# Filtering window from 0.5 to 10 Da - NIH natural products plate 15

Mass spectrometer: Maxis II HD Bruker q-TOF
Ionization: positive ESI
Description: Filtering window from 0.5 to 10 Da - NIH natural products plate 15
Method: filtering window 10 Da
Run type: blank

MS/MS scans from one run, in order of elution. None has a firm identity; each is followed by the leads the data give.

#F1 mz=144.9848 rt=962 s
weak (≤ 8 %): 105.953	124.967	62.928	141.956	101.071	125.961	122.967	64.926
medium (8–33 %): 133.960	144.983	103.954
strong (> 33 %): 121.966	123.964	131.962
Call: Reads as inorganic or metal-containing ion.

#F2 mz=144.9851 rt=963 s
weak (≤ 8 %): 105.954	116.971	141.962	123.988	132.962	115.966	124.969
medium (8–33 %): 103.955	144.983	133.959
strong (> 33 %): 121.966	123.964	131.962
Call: Reads as inorganic or metal-containing ion.

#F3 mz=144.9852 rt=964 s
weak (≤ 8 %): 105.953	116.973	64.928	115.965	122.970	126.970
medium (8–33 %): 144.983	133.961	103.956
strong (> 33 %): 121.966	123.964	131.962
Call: Reads as inorganic or metal-containing ion.

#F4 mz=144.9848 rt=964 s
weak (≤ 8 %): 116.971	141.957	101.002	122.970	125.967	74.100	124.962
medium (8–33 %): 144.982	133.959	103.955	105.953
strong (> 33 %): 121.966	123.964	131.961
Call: Reads as inorganic or metal-containing ion.

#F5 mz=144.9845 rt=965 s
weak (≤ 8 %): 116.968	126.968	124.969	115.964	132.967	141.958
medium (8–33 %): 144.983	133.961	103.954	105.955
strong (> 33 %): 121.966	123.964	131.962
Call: Reads as inorganic or metal-containing ion.

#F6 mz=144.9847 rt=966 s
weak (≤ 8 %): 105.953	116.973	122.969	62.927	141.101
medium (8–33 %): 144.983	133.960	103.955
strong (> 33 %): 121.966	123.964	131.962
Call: Reads as inorganic or metal-containing ion.

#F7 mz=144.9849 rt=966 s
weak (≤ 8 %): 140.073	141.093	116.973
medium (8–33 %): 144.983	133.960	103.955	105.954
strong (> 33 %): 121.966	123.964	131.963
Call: Reads as inorganic or metal-containing ion.

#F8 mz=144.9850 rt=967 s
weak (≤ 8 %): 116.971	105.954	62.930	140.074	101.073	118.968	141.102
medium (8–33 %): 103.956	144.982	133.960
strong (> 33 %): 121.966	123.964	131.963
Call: Reads as inorganic or metal-containing ion.

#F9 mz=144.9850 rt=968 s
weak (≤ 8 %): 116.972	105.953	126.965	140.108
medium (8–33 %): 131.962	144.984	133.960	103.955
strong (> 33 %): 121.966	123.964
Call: Reads as inorganic or metal-containing ion.

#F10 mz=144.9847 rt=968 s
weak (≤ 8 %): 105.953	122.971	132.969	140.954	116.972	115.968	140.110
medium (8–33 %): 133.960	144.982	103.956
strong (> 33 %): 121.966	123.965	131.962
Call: Reads as inorganic or metal-containing ion.

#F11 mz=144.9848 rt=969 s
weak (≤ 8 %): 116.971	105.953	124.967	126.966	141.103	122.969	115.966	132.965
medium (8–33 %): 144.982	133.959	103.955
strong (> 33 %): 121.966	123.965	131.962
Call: Reads as inorganic or metal-containing ion.

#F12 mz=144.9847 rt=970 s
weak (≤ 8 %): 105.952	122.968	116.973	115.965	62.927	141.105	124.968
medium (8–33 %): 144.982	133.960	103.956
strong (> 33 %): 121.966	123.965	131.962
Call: Reads as inorganic or metal-containing ion.

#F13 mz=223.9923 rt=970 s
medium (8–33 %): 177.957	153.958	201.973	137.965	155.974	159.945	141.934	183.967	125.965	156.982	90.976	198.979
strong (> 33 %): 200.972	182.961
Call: Reads as inorganic or metal-containing ion.

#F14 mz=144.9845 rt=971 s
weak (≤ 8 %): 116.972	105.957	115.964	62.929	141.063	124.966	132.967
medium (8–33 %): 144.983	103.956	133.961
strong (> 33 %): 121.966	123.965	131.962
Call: Reads as inorganic or metal-containing ion.

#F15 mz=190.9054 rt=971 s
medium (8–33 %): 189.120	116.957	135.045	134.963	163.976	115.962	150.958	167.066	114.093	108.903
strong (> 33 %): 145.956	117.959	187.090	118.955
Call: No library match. Formula: undetermined.

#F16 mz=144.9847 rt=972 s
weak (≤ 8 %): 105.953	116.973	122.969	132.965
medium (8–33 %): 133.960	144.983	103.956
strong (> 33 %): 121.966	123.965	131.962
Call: Reads as inorganic or metal-containing ion.

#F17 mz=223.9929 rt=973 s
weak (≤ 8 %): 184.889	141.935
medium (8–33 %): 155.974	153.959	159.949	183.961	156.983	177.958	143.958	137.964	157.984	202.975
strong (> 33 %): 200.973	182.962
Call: Reads as inorganic or metal-containing ion.

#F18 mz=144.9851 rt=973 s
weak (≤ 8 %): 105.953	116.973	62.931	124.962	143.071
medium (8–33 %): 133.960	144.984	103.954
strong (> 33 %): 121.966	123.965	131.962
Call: Reads as inorganic or metal-containing ion.

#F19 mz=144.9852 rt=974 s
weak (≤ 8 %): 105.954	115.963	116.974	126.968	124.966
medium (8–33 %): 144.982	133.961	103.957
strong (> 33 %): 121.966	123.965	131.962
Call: Reads as inorganic or metal-containing ion.

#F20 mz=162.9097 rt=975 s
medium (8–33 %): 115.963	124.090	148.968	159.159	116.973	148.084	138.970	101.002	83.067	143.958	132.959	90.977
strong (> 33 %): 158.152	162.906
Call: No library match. Formula: undetermined.

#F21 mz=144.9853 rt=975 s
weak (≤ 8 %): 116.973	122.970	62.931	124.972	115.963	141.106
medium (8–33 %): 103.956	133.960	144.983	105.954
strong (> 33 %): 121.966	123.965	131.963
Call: Reads as inorganic or metal-containing ion.

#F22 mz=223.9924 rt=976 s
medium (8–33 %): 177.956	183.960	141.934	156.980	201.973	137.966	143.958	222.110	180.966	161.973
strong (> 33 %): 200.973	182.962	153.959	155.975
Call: Reads as inorganic or metal-containing ion.

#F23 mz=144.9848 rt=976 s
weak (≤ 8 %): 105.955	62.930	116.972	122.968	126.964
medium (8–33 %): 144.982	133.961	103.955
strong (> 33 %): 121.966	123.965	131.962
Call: Reads as inorganic or metal-containing ion.

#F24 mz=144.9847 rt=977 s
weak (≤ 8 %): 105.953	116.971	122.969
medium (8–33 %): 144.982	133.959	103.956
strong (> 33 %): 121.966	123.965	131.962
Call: Reads as inorganic or metal-containing ion.

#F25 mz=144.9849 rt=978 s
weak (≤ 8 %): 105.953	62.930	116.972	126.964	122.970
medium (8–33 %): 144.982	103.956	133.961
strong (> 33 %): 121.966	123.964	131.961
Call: Reads as inorganic or metal-containing ion.

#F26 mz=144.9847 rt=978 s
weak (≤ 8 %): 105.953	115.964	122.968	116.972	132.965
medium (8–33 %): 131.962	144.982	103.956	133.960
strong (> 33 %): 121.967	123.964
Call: Reads as inorganic or metal-containing ion.

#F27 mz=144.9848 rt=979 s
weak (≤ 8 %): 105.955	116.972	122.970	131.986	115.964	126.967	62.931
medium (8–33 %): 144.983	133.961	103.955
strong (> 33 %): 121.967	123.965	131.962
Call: Reads as inorganic or metal-containing ion.

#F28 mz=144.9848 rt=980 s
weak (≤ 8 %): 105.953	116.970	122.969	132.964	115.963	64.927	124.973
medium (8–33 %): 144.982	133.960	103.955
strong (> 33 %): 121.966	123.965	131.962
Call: Reads as inorganic or metal-containing ion.

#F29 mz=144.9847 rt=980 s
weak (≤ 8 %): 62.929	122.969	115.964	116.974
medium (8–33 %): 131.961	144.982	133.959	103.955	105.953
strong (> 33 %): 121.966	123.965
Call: Reads as inorganic or metal-containing ion.
